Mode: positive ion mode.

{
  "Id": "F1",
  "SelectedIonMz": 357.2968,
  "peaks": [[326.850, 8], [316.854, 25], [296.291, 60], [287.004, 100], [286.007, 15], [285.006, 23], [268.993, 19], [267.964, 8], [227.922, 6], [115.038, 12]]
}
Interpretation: The ion is C21H41O4+. This scan alone may not settle the call. It comes off at 1346 s.

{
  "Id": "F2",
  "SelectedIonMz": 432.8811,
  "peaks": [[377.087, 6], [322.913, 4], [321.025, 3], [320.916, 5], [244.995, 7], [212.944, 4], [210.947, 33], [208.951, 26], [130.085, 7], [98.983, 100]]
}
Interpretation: Likely inorganic or metal-containing ion. (p = 0.80). It comes off at 1347 s.

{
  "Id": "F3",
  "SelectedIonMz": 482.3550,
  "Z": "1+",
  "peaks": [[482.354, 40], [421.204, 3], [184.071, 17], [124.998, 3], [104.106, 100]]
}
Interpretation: Probably LPC O-16:0, C24H52NO6P, as [M+H]+. (p = 0.84). It comes off at 1349 s.
Peaks:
482.354 C24H53NO6P+ precursor
184.071 C5H15NO4P+
104.106 C5H14NO+

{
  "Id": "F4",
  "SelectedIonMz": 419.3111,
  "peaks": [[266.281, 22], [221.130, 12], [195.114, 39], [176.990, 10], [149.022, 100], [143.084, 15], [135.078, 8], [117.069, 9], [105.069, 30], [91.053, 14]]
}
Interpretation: C26H43O4+; most likely C26H42O4 as [M+H]+. No structure assigned. Class: Benzene and substituted derivatives. (p = 0.72). It comes off at 1355 s.
Peaks:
221.130 C17H17+
195.114 C15H15+
149.022 C8H5O3+
143.084 C11H11+
135.078 C9H11O+
117.069 C9H9+
105.069 C8H9+
91.053 C7H7+
Chance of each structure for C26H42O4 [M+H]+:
Diisononyl phthalate, CC(C)CCCCCCOC(=O)c1ccccc1C(=O)OCCCCCCC(C)C, p=0.18
2-octadecoxycarbonylbenzoic acid, CCCCCCCCCCCCCCCCCCOC(=O)c1ccccc1C(=O)O, p=0.05
Octyl decyl phthalate, CCCCCCCCCCOC(=O)c1ccccc1C(=O)OCCCCCCCC, p=0.04
2-(16-methylheptadecoxycarbonyl)benzoic acid, CC(C)CCCCCCCCCCCCCCCOC(=O)c1ccccc1C(=O)O, p=0.03
not listed, p=0.70

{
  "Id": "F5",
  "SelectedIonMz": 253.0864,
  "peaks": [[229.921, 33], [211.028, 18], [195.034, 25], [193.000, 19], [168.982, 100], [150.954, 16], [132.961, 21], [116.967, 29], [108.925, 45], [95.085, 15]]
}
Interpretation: By mass alone: 95.085 C7H11+. It comes off at 1379 s.

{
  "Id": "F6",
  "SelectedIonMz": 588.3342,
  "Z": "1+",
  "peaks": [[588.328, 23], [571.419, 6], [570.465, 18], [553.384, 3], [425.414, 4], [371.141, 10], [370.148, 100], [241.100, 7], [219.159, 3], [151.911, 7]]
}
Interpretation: [M+Na]+ of C33H47N3O5, probably CC(C)(C)c1cc(Cn2c(=O)[nH]c(=O)n(Cc3cc(C(C)(C)C)c(O)c(C(C)(C)C)c3)c2=O)cc(C(C)(C)C)c1O. Class: Benzene and substituted derivatives. This scan alone may not settle the call. (p = 0.71). It comes off at 1384 s.
Peaks:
588.328 C33H47N3NaO5+ precursor
370.148 C21H21N3NaO2+
Chance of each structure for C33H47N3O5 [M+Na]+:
CC(C)(C)c1cc(Cn2c(=O)[nH]c(=O)n(Cc3cc(C(C)(C)C)c(O)c(C(C)(C)C)c3)c2=O)cc(C(C)(C)C)c1O, p=0.71
not listed, p=0.29

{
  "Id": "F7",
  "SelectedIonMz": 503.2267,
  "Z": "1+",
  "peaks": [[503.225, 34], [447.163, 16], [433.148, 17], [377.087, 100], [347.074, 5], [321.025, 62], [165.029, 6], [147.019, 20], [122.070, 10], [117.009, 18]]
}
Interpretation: Neutral losses: C4H8 to 447.163. By mass alone: 122.070 C6H8N3+. It comes off at 1390 s.

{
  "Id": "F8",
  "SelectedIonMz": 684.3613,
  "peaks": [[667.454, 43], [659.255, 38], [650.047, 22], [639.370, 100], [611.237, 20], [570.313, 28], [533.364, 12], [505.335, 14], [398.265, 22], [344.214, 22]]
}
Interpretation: Likely siloxane background ion. This scan alone may not settle the call. (p = 0.78). It comes off at 1421 s.

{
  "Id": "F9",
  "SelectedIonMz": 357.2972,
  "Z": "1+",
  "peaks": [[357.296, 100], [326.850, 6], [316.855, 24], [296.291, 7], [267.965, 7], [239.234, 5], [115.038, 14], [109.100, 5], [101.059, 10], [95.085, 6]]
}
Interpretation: Tentative composition C21H41O4+. This scan alone may not settle the call. It comes off at 1443 s.

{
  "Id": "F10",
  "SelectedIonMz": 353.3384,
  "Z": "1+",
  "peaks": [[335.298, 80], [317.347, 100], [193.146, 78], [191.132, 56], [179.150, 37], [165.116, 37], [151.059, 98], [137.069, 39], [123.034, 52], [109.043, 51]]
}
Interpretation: The ion is C23H45O2+. This scan alone may not settle the call. Much of the strong signal is not assigned to this ion. It comes off at 1451 s.

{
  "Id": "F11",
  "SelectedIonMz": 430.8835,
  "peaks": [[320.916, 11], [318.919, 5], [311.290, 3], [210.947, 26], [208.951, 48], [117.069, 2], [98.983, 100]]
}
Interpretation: Likely inorganic or metal-containing ion. (p = 0.80). It comes off at 1457 s.

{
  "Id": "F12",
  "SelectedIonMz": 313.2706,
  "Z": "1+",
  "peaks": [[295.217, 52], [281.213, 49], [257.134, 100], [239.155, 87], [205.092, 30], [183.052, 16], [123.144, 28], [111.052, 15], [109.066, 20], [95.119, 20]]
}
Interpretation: The ion is C19H37O3+. This scan alone may not settle the call. Much of the strong signal is not assigned to this ion. It comes off at 1471 s.

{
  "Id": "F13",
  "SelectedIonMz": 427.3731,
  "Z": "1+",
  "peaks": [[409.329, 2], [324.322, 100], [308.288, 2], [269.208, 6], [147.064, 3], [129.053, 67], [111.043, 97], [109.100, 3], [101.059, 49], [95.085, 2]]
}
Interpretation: The ion is C26H51O4+. Class: Fatty Acyls. (p = 1.00). It comes off at 1473 s.
Peaks:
269.208 C16H29O3+
129.053 C6H9O3+
111.043 C6H7O2+
101.059 C5H9O2+

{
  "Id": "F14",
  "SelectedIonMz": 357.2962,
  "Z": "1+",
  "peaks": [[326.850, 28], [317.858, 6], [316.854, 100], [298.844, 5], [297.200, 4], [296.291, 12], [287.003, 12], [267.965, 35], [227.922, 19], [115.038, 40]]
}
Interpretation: Tentative composition C21H41O4+. It comes off at 1500 s.

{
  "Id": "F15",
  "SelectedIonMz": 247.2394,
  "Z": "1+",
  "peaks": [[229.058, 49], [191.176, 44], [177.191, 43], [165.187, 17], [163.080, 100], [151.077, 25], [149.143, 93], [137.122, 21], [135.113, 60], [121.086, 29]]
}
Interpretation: Tentative composition C18H31+. This scan alone may not settle the call. Much of the strong signal is not assigned to this ion. It comes off at 1510 s.

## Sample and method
Organism: Homo sapiens
Acquired on: LTQ Orbitrap Velos
Study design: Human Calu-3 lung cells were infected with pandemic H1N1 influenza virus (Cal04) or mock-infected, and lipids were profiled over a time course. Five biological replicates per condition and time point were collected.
Treatment: pandemic H1N1 influenza virus (Cal04)
Method: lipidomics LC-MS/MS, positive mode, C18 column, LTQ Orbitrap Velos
Material: cultured lung cells, lipid extract
Time: 12 h
Extract: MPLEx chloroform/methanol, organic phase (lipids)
Strain: Calu-3
Study: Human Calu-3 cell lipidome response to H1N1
